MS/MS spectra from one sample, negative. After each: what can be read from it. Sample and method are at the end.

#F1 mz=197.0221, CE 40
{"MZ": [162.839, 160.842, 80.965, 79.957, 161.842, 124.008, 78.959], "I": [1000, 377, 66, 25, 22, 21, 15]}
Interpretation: Likely inorganic or metal-containing ion. The spectrum may be mixed. It comes off at 0.8 min.

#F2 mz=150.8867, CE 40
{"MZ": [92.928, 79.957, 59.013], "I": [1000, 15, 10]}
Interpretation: Likely inorganic or metal-containing ion. A better scan would help confirm this. It comes off at 0.8 min.

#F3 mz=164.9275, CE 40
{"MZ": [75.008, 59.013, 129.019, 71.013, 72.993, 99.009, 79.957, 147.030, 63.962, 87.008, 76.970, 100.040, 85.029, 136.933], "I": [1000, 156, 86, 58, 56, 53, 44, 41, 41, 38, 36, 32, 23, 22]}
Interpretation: Likely inorganic or metal-containing ion. A better scan would help confirm this. The spectrum may be mixed. It comes off at 0.8 min.

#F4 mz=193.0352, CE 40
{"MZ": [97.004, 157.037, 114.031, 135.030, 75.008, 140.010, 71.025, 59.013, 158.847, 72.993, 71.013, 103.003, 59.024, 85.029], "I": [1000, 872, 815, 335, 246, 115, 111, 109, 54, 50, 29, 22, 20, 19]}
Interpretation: Tentative composition C6H9O7-. The spectrum may be mixed. It comes off at 0.8 min.

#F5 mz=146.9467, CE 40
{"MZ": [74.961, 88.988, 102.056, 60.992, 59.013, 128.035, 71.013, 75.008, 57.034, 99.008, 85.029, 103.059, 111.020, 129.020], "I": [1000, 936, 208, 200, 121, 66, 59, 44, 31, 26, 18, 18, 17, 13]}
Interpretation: Unassigned. It comes off at 0.8 min.

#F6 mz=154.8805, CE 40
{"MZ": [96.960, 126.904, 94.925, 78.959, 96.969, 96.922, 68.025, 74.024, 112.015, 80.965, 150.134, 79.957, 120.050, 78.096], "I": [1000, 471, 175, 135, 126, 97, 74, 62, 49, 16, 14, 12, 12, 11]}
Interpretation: Likely inorganic or metal-containing ion. The spectrum may be mixed. It comes off at 0.8 min.

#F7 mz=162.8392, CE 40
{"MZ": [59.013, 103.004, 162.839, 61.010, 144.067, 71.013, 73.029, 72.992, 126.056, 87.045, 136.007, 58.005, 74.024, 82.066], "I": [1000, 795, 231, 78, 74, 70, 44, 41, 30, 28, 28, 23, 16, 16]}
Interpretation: No annotation. The spectrum may be mixed. It comes off at 0.8 min.

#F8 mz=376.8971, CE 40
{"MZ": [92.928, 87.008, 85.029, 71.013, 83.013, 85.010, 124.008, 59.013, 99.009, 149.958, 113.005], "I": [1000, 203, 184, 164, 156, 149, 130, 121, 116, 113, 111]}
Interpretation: No annotation. It comes off at 0.7 min.

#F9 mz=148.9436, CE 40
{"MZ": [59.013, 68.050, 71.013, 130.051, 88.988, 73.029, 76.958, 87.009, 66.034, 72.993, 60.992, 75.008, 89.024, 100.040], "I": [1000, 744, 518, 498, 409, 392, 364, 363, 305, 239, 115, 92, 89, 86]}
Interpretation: No confident match or formula. It comes off at 0.7 min.

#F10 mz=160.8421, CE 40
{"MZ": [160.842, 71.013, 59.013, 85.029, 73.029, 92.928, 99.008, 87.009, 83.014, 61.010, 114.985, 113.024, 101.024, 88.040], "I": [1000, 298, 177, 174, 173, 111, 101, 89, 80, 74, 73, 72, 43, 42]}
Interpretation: Not annotated. The spectrum may be mixed. It comes off at 0.8 min.

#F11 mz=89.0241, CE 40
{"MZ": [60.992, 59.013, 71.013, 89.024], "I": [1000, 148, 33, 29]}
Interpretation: Likely Dihydroxyacetone, O=C(CO)CO or a close isomer (C3H6O3, [M-H]-). The spectrum may be mixed. It comes off at 0.7 min.
Possible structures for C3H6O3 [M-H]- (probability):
- Dihydroxyacetone, O=C(CO)CO 26%
- Lactic acid, CC(O)C(=O)O 15%
- 3-hydroxypropionic acid, O=C(O)CCO 7%
- other 52%
Annotated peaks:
- 59.013 C2H3O2-
- 60.992 CHO3-
- 89.024 C3H5O3- (precursor)

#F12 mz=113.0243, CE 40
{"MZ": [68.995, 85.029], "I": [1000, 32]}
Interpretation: Composition C5H5O3-; not identified further. May be an in-source fragment. Some main peaks are unassigned, so the spectrum may be mixed. The spectrum may be mixed. It comes off at 0.8 min.

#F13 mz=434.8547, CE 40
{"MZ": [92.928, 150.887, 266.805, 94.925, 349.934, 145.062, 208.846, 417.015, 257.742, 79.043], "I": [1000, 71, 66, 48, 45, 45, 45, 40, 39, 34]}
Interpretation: Likely inorganic or metal-containing ion. It comes off at 0.7 min.

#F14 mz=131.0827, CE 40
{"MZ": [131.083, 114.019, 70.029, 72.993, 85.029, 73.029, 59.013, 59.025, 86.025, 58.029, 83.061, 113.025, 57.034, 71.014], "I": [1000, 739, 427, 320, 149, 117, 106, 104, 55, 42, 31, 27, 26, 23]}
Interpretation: Ion C5H11N2O2-, likely [M-H]- of C5H12N2O2; structure open. It comes off at 0.8 min.

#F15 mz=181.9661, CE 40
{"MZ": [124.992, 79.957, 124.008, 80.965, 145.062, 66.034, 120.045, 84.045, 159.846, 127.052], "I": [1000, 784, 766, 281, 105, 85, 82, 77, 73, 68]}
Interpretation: Not annotated. The spectrum may be mixed. It comes off at 0.8 min.

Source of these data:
Organism: Canis lupus familiaris
Instrument: Thermo Q Exactive Orbitrap
Preparation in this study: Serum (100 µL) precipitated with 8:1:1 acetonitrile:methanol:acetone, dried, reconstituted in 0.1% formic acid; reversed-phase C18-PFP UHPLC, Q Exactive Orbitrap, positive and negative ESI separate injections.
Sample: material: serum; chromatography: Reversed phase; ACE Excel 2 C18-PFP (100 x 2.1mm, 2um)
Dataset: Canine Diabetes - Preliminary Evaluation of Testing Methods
